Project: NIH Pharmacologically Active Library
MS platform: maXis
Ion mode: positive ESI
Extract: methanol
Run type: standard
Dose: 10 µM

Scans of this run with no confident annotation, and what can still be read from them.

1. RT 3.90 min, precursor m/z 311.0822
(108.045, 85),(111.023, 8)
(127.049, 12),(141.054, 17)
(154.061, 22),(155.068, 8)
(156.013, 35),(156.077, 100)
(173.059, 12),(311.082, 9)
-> Likely Sulfadimethoxine, COc1cc(NS(=O)(=O)c2ccc(N)cc2)nc(OC)n1 (C12H14N4O4S, [M+H]+). Estimated probability 0.75.
Structure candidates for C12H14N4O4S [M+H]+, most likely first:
Sulfadimethoxine, COc1cc(NS(=O)(=O)c2ccc(N)cc2)nc(OC)n1: 0.75
sulphamoprine, COc1cc(OC)nc(NS(=O)(=O)c2ccc(N)cc2)n1: 0.09
Sulfadoxine, COc1ncnc(NS(=O)(=O)c2ccc(N)cc2)c1OC: 0.05
not listed: 0.11

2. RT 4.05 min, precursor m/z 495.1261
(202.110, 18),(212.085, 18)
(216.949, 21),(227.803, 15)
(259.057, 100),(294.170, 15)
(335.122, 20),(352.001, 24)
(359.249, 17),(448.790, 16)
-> Best ion formula, uncertain: C24H24NaO10+. Much of the strong signal is not assigned to this ion.

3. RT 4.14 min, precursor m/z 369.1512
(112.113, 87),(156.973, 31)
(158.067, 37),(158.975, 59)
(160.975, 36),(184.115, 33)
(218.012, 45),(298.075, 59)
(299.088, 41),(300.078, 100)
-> [M+H]+ of C19H26Cl2N2O; best candidate, uncertain: CN(C(=O)Cc1ccc(Cl)c(Cl)c1)C1CCCCC1N1CCCC1. Estimated probability 0.61.
Structure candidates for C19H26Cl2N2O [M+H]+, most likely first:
CN(C(=O)Cc1ccc(Cl)c(Cl)c1)C1CCCCC1N1CCCC1: 0.61
CN(C(=O)Cc1cccc(Cl)c1Cl)C1CCCCC1N1CCCC1: 0.04
CN(C(=O)Cc1c(Cl)cccc1Cl)C1CCCCC1N1CCCC1: 0.04
not listed: 0.31

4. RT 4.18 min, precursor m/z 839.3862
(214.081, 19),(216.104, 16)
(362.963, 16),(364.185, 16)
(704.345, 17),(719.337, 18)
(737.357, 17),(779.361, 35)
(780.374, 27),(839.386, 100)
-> Best ion formula, uncertain: C46H55N4O11+. Estimated probability 0.58.
Structure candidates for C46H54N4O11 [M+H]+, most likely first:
CCC(=O)CC1CN(C=O)CCc2c([nH]c3ccccc23)C(C(=O)OC)(c2cc3c(cc2OC)N(C=O)C2C(O)(C(=O)OC)C(OC(C)=O)C4(CC)C=CCN5CCC32C54)C1: 0.38
not listed: 0.62

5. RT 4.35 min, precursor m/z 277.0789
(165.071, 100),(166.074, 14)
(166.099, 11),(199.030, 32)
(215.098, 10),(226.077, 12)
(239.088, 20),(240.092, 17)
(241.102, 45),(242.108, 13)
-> Best ion formula, uncertain: C19H14Cl+. Estimated probability 0.55.
Structure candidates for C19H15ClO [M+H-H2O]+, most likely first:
(2-Chlorophenyl)diphenylmethanol, OC(c1ccccc1)(c1ccccc1)c1ccccc1Cl: 0.49
not listed: 0.51

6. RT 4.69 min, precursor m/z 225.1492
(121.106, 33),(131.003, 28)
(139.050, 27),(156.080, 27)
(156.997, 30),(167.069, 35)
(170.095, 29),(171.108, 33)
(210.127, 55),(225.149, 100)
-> Best ion formula, uncertain: C13H21O3+. Much of the strong signal is not assigned to this ion.

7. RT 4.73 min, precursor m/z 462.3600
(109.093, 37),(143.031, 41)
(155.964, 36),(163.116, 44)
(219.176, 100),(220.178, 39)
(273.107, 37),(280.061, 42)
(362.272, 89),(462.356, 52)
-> Best ion formula, uncertain: C28H48NO4+. This scan alone may not settle the call. Much of the strong signal is not assigned to this ion.

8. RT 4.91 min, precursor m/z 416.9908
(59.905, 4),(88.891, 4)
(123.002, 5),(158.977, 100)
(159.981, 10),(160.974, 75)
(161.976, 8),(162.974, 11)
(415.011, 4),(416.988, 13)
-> Reads as inorganic or metal-containing ion. Estimated probability 0.80.

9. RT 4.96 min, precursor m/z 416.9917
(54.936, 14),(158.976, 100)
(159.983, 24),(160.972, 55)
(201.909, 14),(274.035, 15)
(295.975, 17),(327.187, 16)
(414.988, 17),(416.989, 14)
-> Reads as inorganic or metal-containing ion. This scan alone may not settle the call. Estimated probability 0.78.

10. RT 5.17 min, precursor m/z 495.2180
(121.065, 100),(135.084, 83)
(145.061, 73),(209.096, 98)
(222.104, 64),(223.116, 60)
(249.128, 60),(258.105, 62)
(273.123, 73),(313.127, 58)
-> [M+H]+ of C26H32F2O7; best candidate, uncertain: fluocinonide, CC(=O)OCC(=O)C12OC(C)(C)OC1CC1C3CC(F)C4=CC(=O)C=CC4(C)C3(F)C(O)CC12C. Estimated probability 0.57.
Structure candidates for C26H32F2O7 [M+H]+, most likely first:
fluocinonide, CC(=O)OCC(=O)C12OC(C)(C)OC1CC1C3CC(F)C4=CC(=O)C=CC4(C)C3(F)C(O)CC12C: 0.57
not listed: 0.43

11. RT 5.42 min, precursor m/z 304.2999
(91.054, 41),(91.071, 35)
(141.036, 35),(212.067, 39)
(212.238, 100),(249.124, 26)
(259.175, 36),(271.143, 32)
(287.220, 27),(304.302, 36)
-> Composition C21H38N+; not identified further. Much of the strong signal is not assigned to this ion.

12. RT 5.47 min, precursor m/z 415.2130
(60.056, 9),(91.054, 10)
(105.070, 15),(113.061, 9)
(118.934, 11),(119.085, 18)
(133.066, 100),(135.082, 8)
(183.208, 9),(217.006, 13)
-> C22H32NaO6+; most likely C22H32O6 as [M+Na]+. No structure assigned. This scan alone may not settle the call. Estimated probability 0.75.
Structure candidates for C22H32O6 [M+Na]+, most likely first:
CC(=O)OCC(=CC(=O)O)CCC1C(C=O)=CC(O)C2C(C)(C)CCCC12C: 0.24
not listed: 0.76

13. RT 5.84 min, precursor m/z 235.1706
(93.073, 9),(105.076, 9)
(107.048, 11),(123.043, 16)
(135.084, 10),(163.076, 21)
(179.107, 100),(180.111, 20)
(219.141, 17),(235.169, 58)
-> C15H23O2+; most likely C15H22O2 as [M+H]+. No structure assigned. Estimated probability 0.82.

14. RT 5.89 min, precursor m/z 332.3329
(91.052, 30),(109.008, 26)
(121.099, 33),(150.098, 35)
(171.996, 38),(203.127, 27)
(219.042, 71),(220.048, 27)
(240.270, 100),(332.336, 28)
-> [M]+ of C23H42N; a weak lead is Benzyl-dimethyl-tetradecylammonium, CCCCCCCCCCCCCC[N+](C)(C)Cc1ccccc1 or something close to it. Much of the strong signal is not assigned to this ion.

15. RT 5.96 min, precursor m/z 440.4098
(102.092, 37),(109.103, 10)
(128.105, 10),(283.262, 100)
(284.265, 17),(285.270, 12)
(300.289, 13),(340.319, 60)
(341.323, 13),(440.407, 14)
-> C27H54NO3+; most likely C27H53NO3 as [M+H]+. No structure assigned. Estimated probability 0.89.
Structure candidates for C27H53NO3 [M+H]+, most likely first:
CCCCCCCCCCCCCCCC(=O)OCCN1C(C)(C)CC(O)CC1(C)C (in silico): 0.21
not listed: 0.79

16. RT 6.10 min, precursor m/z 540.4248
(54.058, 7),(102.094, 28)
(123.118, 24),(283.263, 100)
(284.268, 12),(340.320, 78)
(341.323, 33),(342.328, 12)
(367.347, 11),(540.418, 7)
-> C31H58NO6+; most likely C31H57NO6 as [M+H]+. No structure assigned. Estimated probability 0.77.
Structure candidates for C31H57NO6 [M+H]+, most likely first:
CCCCCCCCCCCCCCCC(=O)OCCN1C(C)(C)CC(OC(=O)CCC(=O)O)CC1(C)C (in silico): 0.23
not listed: 0.77

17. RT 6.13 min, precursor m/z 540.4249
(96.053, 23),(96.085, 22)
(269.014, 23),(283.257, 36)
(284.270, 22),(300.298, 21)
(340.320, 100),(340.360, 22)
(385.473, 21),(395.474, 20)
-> Best ion formula, uncertain: C31H58NO6+. This scan alone may not settle the call. Much of the strong signal is not assigned to this ion.

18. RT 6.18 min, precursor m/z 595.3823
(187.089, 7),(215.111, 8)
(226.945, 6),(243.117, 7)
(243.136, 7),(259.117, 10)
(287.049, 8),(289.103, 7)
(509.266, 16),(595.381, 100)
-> Best ion formula, uncertain: C33H55O9+. This scan alone may not settle the call.

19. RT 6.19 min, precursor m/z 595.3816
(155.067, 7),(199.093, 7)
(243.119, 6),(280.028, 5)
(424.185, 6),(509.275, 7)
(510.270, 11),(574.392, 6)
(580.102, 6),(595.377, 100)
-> Best ion formula, uncertain: C33H55O9+. This scan alone may not settle the call.

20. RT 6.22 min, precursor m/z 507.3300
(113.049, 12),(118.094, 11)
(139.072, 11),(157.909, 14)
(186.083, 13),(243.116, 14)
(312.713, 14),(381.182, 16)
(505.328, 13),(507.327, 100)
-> Best ion formula, uncertain: C29H47O7+. This scan alone may not settle the call.

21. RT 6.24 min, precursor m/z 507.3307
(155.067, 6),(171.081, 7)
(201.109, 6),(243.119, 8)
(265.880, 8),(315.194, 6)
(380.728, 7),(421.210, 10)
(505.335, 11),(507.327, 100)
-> Best ion formula, uncertain: C29H47O7+. This scan alone may not settle the call.

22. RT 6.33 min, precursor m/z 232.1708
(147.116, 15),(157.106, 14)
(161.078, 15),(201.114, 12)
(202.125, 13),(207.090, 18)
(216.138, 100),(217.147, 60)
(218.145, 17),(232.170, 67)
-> Best ion formula, uncertain: C15H22NO+.

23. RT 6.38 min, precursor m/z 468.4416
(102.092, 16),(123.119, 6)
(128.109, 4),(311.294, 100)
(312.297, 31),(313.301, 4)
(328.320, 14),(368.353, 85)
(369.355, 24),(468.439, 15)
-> [M+H]+ of C29H57NO3; a weak lead is CCCCCCCCCCCCCCCCCC(=O)OCCN1C(C)(C)CC(O)CC1(C)C or something close to it. Estimated probability 0.62.
Structure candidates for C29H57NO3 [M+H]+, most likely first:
CCCCCCCCCCCCCCCCCC(=O)OCCN1C(C)(C)CC(O)CC1(C)C: 0.62
not listed: 0.38

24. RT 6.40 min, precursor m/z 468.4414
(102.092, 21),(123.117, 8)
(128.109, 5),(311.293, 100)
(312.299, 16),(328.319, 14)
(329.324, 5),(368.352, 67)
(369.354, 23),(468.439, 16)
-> [M+H]+ of C29H57NO3; a weak lead is CCCCCCCCCCCCCCCCCC(=O)OCCN1C(C)(C)CC(O)CC1(C)C or something close to it. Estimated probability 0.67.
Structure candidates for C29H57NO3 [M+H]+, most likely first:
CCCCCCCCCCCCCCCCCC(=O)OCCN1C(C)(C)CC(O)CC1(C)C: 0.67
not listed: 0.33

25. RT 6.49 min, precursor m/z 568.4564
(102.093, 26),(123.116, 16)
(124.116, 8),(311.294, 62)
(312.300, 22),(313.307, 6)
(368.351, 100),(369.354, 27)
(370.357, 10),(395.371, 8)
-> C33H62NO6+; most likely C33H61NO6 as [M+H]+. No structure assigned. Estimated probability 0.85.
Structure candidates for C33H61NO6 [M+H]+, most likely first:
CCCCCCCCCCCCCCCCCC(=O)OCCN1C(C)(C)CC(OC(=O)CCC(=O)O)CC1(C)C (in silico): 0.22
not listed: 0.78

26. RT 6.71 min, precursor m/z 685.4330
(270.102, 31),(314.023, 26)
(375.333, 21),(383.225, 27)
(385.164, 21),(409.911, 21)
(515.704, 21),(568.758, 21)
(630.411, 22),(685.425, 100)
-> Best ion formula, uncertain: C42H63NaO4P+. Another ion of the same compound would help confirm this.

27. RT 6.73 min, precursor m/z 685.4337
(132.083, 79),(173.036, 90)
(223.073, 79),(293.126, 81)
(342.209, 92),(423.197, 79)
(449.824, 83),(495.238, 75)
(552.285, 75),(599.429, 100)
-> Composition C42H63NaO4P+; not identified further. Another ion of the same compound would help confirm this.

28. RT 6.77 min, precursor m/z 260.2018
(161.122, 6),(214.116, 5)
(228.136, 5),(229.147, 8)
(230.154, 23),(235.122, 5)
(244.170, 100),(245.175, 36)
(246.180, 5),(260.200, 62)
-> Best ion formula, uncertain: C17H26NO+. This scan alone may not settle the call. Estimated probability 0.51.

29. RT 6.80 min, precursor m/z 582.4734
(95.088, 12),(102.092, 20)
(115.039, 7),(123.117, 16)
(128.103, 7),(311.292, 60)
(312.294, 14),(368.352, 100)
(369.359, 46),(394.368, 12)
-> Best ion formula, uncertain: C34H64NO6+. This scan alone may not settle the call. Estimated probability 0.88.

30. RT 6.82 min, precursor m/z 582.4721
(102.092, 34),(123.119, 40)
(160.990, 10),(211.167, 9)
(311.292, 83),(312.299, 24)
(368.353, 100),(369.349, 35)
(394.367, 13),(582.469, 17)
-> Best ion formula, uncertain: C34H64NO6+. This scan alone may not settle the call. Estimated probability 0.88.

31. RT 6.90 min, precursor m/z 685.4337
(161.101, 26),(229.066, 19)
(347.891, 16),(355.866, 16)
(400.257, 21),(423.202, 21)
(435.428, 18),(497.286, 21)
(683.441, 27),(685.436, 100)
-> Best ion formula, uncertain: C42H63NaO4P+. Another ion of the same compound would help confirm this.

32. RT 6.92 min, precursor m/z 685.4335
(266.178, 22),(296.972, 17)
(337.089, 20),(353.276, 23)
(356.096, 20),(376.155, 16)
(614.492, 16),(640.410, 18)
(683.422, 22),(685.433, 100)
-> Best ion formula, uncertain: C42H63NaO4P+. Another ion of the same compound would help confirm this.

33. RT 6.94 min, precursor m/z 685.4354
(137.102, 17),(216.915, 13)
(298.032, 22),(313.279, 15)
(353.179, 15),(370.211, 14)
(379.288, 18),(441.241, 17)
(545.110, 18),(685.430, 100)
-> Composition C42H63NaO4P+; not identified further. Another ion of the same compound would help confirm this.

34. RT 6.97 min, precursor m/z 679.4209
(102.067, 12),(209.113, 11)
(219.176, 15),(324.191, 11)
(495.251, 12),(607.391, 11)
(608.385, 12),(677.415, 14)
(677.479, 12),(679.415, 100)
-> Composition C39H60NaO8+; not identified further. Another ion of the same compound would help confirm this.
